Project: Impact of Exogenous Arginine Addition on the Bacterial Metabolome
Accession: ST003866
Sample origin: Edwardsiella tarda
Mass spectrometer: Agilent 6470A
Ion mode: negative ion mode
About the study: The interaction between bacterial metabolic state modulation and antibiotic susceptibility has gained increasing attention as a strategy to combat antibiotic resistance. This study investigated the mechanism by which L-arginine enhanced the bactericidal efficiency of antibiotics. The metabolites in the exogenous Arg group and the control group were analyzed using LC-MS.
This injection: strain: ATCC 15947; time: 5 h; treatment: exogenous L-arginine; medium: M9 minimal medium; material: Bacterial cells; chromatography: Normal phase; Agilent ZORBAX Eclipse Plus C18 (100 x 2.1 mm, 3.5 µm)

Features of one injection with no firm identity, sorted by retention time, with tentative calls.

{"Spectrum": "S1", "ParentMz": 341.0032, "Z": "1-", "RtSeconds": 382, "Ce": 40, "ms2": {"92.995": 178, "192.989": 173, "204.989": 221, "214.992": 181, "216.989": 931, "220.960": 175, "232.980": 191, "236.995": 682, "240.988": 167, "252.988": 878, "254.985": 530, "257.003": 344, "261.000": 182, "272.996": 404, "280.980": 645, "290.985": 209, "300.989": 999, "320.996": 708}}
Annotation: Losses from the precursor: HF to 320.996, C2H4O2 to 280.980.

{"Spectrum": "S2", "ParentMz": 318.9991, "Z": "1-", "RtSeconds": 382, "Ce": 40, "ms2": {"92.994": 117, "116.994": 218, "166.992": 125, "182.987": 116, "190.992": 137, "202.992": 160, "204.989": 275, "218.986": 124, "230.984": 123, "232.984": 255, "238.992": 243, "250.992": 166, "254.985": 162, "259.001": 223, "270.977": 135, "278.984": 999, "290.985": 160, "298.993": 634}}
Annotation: Losses from the precursor: HF to 298.993. The spectrum may be mixed.

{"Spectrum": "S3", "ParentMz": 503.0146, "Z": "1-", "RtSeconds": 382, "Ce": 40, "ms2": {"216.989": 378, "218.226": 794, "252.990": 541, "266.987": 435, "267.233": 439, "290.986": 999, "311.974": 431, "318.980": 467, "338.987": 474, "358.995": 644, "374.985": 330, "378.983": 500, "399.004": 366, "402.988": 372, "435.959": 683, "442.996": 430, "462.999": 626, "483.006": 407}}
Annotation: Losses from the precursor: HF to 483.006, C2H4O2 to 442.996.

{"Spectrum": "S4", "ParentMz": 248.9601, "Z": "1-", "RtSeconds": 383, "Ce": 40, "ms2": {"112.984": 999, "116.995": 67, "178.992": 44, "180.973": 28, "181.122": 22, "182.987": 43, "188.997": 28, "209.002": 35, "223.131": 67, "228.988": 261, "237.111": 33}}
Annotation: Likely salt cluster ion: C4O4F6Na-. Confidence 0.97.

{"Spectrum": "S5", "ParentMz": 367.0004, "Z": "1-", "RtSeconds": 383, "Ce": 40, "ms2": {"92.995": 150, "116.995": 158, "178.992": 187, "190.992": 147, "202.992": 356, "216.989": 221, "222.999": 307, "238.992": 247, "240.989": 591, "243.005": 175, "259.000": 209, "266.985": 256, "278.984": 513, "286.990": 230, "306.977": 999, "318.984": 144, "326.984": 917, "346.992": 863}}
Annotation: Losses from the precursor: HF to 346.992, C2H4O2 to 306.977. The spectrum may be mixed.

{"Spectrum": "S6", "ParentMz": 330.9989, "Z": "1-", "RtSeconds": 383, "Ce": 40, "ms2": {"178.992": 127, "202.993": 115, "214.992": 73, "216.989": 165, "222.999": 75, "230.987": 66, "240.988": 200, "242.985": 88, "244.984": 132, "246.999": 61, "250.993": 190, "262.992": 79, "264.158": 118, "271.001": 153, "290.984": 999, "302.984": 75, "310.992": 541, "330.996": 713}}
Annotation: Reads as metal adduct ion. Confidence 0.56. The spectrum may be mixed.

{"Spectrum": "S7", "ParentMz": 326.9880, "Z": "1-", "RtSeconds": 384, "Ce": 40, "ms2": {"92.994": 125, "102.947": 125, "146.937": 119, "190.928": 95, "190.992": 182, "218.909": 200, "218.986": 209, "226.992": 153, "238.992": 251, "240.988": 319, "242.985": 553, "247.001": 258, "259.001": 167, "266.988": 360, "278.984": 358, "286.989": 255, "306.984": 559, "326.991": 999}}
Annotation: Losses from the precursor: CH4S to 278.984, C3H2O3 to 240.988. The spectrum may be mixed.

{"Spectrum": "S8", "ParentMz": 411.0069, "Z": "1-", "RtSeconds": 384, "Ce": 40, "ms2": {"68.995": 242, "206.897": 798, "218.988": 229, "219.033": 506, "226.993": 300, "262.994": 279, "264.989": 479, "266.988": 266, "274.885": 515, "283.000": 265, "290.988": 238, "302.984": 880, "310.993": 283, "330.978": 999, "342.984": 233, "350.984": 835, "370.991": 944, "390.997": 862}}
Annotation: Losses from the precursor: HF to 390.997, C2H4O2 to 350.984. The spectrum may be mixed.

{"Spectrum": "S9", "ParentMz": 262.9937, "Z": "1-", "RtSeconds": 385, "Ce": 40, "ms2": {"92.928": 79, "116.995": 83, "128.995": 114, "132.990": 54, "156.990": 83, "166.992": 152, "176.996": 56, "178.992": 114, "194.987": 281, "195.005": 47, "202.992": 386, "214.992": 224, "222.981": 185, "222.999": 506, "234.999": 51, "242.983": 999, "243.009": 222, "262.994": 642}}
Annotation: Tentative composition C11HF6O-. Another ion of the same compound would help confirm this.

{"Spectrum": "S10", "ParentMz": 463.2827, "Z": "1-", "RtSeconds": 385, "Ce": 40, "ms2": {"78.958": 27, "110.984": 26, "135.044": [75, "C8H7O2-"], "185.021": 24, "290.983": 26, "295.264": [999, "C19H35O2-"], "296.266": 43, "402.976": 24, "463.283": [165, "C23H44O7P- (precursor)"]}}
Annotation: C23H44O7P-; most likely C23H45O7P as [M-H]-. No structure assigned. Class: Glycerophospholipids. A better scan would help confirm this. Confidence 0.88. The spectrum may be mixed.

{"Spectrum": "S11", "ParentMz": 248.0971, "Z": "1-", "RtSeconds": 385, "Ce": 40, "ms2": {"57.974": [44, "CNS-"], "99.924": 35, "112.984": 700, "117.019": 35, "134.046": [41, "C5H4N5-"], "165.010": 121, "178.018": [221, "C6H4N5S- loss of C5H10"], "178.992": 23, "179.026": 323, "179.995": 27, "180.034": [437, "C6H6N5S- loss of C5H8"], "180.972": 22, "182.986": 28, "190.018": [63, "C7H4N5S- loss of C4H10"], "227.996": 29, "228.988": 132, "233.074": 24, "248.097": [999, "C11H14N5S- (precursor)"]}}
Annotation: C11H14N5S-; most likely C11H15N5S as [M-H]-. No structure assigned. Class: Imidazopyrimidines. Confidence 0.96.
Chance of each structure for C11H15N5S [M-H]-: N-(3-methylbut-2-enyl)-2-methylsulfanyl-7H-purin-6-amine, CSc1nc(NCC=C(C)C)c2[nH]cnc2n1, p=0.43; N-(3-methylbut-2-enyl)-8-methylsulfanyl-7H-purin-6-amine, CSc1nc2ncnc(NCC=C(C)C)c2[nH]1, p=0.09; other, p=0.48

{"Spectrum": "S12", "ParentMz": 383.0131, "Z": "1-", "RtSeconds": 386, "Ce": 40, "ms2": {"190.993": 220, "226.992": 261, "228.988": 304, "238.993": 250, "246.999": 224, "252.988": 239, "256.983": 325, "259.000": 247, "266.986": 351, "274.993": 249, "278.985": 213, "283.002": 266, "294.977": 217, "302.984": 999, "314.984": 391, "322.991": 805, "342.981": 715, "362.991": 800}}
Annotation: Losses from the precursor: C2H4O2 to 322.991. Tentative formulas, best first: C20H12ClO4S- 0.15. The spectrum may be mixed.

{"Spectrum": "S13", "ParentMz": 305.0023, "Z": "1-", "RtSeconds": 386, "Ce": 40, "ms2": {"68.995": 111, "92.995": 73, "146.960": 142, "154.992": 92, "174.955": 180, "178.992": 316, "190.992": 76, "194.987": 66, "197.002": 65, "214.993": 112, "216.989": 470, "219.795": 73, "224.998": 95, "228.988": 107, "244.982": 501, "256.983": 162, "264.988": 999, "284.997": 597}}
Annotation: Losses from the precursor: HF to 284.997, C2H4O2 to 244.982.

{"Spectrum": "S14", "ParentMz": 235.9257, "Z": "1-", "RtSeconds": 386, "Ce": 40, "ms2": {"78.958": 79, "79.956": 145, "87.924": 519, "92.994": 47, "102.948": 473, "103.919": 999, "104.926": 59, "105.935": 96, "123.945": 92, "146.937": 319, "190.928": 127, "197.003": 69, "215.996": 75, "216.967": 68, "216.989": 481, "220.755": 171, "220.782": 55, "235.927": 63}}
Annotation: Reads as inorganic or metal-containing ion. Confidence 0.80.

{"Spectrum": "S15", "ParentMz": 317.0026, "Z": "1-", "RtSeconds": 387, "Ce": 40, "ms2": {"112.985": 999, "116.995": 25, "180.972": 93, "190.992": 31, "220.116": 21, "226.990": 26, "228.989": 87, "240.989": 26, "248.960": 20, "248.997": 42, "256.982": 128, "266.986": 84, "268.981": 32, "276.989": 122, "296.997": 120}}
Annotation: No confident match or formula. The spectrum may be mixed.

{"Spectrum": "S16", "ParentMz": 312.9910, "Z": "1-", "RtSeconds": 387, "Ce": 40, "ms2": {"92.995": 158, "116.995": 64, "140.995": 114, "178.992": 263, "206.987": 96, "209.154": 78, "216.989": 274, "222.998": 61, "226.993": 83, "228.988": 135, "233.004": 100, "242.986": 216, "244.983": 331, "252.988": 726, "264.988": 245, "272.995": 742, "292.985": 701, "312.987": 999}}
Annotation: Losses from the precursor: HF to 292.985, CH4S to 264.988.

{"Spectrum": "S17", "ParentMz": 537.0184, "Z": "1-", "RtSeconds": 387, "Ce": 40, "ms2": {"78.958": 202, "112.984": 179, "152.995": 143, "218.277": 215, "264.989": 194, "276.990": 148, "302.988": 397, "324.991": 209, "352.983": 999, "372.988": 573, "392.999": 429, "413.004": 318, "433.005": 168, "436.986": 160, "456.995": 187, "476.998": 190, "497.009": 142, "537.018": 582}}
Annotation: Losses from the precursor: C2H4O2 to 476.998.

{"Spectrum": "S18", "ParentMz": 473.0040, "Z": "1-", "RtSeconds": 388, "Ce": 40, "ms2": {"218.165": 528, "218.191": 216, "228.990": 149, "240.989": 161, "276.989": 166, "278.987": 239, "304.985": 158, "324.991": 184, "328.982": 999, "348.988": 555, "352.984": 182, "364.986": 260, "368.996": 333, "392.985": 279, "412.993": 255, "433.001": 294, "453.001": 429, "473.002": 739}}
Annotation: Reads as metal adduct ion. A better scan would help confirm this. Confidence 0.72.

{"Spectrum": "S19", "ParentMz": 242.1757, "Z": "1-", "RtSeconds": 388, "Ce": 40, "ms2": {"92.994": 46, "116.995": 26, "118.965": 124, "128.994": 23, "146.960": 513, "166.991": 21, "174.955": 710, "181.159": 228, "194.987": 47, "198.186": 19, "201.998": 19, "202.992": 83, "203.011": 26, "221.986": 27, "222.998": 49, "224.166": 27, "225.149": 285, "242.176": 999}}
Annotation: C13H24NO3-; most likely C13H25NO3 as [M-H]-. No structure assigned.

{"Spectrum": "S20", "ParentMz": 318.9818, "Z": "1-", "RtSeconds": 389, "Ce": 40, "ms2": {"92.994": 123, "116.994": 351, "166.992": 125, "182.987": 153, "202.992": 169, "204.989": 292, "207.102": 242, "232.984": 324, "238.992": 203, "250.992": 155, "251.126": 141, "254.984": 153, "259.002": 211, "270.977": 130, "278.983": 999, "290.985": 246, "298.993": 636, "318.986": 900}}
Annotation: Unassigned. The spectrum may be mixed.

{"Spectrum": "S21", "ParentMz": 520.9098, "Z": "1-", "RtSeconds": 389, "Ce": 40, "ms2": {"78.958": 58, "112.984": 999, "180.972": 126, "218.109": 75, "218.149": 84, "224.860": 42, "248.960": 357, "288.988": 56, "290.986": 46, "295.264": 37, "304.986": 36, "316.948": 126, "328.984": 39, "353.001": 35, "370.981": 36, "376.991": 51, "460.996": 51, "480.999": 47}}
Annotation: Reads as inorganic or metal-containing ion. Confidence 0.80. The spectrum may be mixed.

{"Spectrum": "S22", "ParentMz": 420.2504, "Z": "1-", "RtSeconds": 389, "Ce": 40, "ms2": {"232.109": 32, "374.245": [999, "C21H32N3O3- loss of CH2O2"], "375.248": 66}}
Annotation: Tentative composition C22H34N3O5-. Class: Benzene and substituted derivatives. Confidence 0.82.

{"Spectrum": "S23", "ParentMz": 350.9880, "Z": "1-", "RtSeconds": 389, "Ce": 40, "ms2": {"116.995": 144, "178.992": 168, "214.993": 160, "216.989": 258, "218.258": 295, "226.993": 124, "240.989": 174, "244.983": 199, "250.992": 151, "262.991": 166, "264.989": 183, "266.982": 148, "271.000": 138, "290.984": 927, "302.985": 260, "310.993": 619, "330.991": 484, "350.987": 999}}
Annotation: No confident match or formula. The spectrum may be mixed.

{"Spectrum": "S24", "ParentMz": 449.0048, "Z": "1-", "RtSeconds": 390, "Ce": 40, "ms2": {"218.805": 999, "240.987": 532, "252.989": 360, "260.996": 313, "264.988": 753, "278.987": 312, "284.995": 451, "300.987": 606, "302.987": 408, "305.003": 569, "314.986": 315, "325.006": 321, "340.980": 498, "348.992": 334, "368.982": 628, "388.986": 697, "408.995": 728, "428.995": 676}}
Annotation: Losses from the precursor: HF to 428.995, C2H4O2 to 388.986. The spectrum may be mixed.

{"Spectrum": "S25", "ParentMz": 314.9872, "Z": "1-", "RtSeconds": 391, "Ce": 40, "ms2": {"68.994": 69, "110.974": 60, "112.984": [74, "C2F3O2-"], "140.994": 40, "178.992": 131, "206.986": 41, "216.989": 108, "218.135": 150, "226.992": 136, "228.988": 237, "244.984": 113, "247.001": [69, "C8H2F7O- loss of CHNaO2"], "254.987": 73, "255.009": 53, "266.985": 442, "274.991": 153, "294.976": 427, "314.983": [999, "C9H3F7NaO3- (precursor)"]}}
Annotation: C9H3F7NaO3-; most likely C8H3F7O as [M-H+HCOONa]-. No structure assigned. Another ion of the same compound would help confirm this. Confidence 0.83. The spectrum may be mixed.
